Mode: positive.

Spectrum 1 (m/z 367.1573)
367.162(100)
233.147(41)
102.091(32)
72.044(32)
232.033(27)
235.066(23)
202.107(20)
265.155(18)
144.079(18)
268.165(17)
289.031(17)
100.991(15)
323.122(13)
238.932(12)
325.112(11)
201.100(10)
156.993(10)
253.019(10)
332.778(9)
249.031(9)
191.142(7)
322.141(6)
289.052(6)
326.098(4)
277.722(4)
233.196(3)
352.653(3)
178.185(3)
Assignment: Neutral losses: C3H6 to 325.112. By mass alone: 72.044 C3H6NO+. No formula scored well. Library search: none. Observed at 10.0 min.

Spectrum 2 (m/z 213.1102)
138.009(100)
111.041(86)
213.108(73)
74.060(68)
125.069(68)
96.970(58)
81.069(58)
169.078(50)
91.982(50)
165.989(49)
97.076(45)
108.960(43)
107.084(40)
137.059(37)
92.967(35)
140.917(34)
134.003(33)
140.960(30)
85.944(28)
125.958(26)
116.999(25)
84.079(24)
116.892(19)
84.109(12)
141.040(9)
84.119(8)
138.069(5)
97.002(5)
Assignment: Neutral losses: C5H8O4 to 81.069. By mass alone: 97.076 C5H9N2+, 74.060 C3H8NO+. No formula scored well. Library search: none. Observed at 9.6 min.

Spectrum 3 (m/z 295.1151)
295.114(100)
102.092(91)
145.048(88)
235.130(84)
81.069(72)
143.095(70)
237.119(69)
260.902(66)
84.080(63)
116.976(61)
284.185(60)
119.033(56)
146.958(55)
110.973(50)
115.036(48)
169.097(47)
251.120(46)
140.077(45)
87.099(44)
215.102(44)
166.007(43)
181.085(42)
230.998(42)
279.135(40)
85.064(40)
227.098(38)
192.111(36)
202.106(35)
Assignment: By mass alone: 102.092 C5H12NO+, 84.080 C5H10N+. No formula scored well. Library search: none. Observed at 9.9 min.

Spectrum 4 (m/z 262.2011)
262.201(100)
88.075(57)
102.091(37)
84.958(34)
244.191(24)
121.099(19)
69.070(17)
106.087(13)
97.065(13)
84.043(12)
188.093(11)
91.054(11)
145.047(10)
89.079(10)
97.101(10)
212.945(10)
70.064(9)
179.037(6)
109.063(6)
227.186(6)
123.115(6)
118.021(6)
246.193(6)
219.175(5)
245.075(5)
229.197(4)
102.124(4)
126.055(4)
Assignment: Likely formula C13H27NO4 ([M+H]+, ion C13H28NO4+). Observed at 9.6 min.
Annotated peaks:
- 262.201 precursor
- 244.191 C13H26NO3+ (H2O lost)
- 126.055 C6H8NO2+ (C7H20O2 lost)
- 102.091 C5H12NO+ (C8H16O3 lost)
- 97.101 C7H13+ (C6H15NO4 lost)
- 97.065 C6H9O+ (C7H19NO3 lost)
- 91.054 C7H7+ (C6H21NO4 lost)
- 88.075 C4H10NO+ (C9H18O3 lost)
- 70.064 C4H8N+ (C9H20O4 lost)
- 69.070 C5H9+ (C8H19NO4 lost)

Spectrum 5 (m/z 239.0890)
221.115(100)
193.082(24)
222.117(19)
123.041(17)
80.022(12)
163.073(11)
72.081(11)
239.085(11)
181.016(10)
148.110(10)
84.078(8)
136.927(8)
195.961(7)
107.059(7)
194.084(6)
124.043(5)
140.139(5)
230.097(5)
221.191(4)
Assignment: By mass alone: 107.059 C6H7N2+, 72.081 C4H10N+. No formula scored well. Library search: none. Observed at 10.1 min.

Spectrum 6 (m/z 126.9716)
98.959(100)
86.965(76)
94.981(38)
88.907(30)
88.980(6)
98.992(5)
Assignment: Likely inorganic or metal-containing ion. Observed at 10.0 min.

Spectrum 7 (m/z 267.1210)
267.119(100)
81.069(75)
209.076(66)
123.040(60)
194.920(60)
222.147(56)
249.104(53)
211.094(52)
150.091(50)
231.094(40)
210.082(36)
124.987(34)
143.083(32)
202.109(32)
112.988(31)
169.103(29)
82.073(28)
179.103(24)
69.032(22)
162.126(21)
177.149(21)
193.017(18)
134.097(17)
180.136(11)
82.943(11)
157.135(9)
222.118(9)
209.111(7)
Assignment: By mass alone: 134.097 C9H12N+, 81.069 C6H9+. No formula scored well. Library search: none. Observed at 9.8 min.

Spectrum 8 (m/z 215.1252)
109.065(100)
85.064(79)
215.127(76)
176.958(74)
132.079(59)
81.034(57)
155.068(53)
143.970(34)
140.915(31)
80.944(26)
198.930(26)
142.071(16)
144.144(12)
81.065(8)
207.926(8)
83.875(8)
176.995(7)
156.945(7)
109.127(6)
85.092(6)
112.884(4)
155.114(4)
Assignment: No formula scored well. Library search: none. Observed at 9.9 min.

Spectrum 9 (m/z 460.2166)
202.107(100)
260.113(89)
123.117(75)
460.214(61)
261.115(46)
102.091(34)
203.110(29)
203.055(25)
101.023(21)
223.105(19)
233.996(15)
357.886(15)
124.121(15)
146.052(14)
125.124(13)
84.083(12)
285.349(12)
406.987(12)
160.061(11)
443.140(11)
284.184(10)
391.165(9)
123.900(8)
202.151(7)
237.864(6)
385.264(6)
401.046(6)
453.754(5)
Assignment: Neutral losses: C6H8O6 to 284.184. By mass alone: 123.117 C9H15+, 101.023 C4H5O3+. No formula scored well. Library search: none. Observed at 9.7 min.

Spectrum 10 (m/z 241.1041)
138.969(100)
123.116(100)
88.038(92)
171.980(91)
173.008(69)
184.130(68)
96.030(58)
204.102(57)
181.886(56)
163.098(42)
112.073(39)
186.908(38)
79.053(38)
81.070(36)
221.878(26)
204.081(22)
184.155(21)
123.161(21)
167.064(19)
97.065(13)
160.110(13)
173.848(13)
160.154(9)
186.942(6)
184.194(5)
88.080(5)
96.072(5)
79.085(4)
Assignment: By mass alone: 97.065 C6H9O+, 81.070 C6H9+. No formula scored well. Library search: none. Observed at 9.9 min.

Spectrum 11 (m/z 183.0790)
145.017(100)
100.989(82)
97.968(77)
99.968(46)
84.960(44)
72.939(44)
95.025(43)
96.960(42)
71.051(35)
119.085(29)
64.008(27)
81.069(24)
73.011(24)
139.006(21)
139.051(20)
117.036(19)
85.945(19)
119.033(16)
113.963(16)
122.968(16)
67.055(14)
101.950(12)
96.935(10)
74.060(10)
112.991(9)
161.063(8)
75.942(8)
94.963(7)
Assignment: Ion formula probably C6H16O4P+. This scan alone may not settle the call. Some main peaks are unassigned, so the spectrum may be mixed. Observed at 9.9 min.

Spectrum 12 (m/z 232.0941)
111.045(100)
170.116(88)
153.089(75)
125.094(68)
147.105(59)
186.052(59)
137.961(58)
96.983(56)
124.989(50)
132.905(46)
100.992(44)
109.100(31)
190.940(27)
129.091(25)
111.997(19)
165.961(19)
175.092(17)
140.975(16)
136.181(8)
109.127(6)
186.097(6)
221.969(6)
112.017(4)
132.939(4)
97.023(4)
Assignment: Ion formula probably C11H15NNaO3+. Some main peaks are unassigned, so the spectrum may be mixed. Observed at 10.0 min.

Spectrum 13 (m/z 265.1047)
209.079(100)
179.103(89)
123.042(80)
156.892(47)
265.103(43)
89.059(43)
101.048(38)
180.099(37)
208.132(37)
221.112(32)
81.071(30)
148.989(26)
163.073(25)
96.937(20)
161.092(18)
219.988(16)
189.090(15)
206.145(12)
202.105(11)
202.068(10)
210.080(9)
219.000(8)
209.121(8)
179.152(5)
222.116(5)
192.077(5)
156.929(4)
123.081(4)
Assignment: Ion formula probably C12H18NaO5+. Observed at 9.9 min.

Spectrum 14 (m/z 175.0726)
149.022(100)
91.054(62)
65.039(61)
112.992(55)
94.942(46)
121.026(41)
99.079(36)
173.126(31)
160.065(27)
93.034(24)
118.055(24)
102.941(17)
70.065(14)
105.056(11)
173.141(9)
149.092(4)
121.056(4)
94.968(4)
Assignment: By mass alone: 93.034 C6H5O+, 91.054 C7H7+, 70.065 C4H8N+, 65.039 C5H5+. No formula scored well. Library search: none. Observed at 9.6 min.

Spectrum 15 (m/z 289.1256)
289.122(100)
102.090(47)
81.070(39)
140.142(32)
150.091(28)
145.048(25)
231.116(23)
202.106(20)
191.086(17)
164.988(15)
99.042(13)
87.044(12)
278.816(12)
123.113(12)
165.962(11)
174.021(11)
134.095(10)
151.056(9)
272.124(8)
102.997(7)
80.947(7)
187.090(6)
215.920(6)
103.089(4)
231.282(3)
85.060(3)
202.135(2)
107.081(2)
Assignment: By mass alone: 150.091 C9H12NO+, 87.044 C4H7O2+, 81.070 C6H9+. No formula scored well. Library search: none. Observed at 9.7 min.

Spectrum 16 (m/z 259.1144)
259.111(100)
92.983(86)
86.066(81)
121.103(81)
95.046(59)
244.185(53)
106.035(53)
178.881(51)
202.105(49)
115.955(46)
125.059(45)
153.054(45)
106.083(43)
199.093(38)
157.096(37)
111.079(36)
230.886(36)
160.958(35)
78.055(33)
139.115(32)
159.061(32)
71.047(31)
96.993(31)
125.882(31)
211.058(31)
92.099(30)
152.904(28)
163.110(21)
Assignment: Neutral losses: C2H4O2 to 199.093. By mass alone: 78.055 C2H8NO2+. No formula scored well. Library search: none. Observed at 9.8 min.

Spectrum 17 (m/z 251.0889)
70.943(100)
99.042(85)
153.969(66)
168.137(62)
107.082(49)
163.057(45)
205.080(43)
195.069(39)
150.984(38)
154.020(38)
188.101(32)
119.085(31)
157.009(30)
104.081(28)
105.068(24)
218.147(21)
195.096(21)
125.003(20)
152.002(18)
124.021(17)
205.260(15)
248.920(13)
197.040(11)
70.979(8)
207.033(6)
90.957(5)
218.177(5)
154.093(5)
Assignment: By mass alone: 119.085 C9H11+, 104.081 C3H10N3O+. No formula scored well. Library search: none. Observed at 10.1 min.

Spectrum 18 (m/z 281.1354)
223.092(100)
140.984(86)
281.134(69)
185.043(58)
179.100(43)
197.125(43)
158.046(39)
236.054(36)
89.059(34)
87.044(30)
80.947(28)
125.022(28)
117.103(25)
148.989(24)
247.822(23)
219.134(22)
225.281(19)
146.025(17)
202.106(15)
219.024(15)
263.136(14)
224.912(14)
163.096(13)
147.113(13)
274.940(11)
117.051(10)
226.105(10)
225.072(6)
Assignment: By mass alone: 89.059 C4H9O2+, 87.044 C4H7O2+. No formula scored well. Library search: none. Observed at 9.9 min.

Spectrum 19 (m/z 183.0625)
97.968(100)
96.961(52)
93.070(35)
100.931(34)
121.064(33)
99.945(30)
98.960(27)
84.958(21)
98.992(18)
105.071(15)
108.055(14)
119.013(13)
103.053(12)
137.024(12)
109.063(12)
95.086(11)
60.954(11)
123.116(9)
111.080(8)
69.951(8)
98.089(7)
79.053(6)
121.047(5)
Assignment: Neutral losses: C2H2O3 to 109.063. By mass alone: 79.053 C6H7+. No formula scored well. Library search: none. Observed at 9.7 min.

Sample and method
Organism or sample type: Homo sapiens
MS platform: 6540 Q-TOF LC/MS
Study design: Human MAIT cells from healthy donors were stimulated for 16 h with cytokines (IL-12/IL-18), anti-CD3/CD28 antibodies or both, and compared with unstimulated cells. The study asks how TCR-dependent and TCR-independent stimulation change the intracellular metabolome.
This injection: time: 16 h; material: MAIT cells (CD161+ TCR Va7.2+), intracellular extract; treatment: IL-12/IL-18 plus anti-CD3/CD28
Data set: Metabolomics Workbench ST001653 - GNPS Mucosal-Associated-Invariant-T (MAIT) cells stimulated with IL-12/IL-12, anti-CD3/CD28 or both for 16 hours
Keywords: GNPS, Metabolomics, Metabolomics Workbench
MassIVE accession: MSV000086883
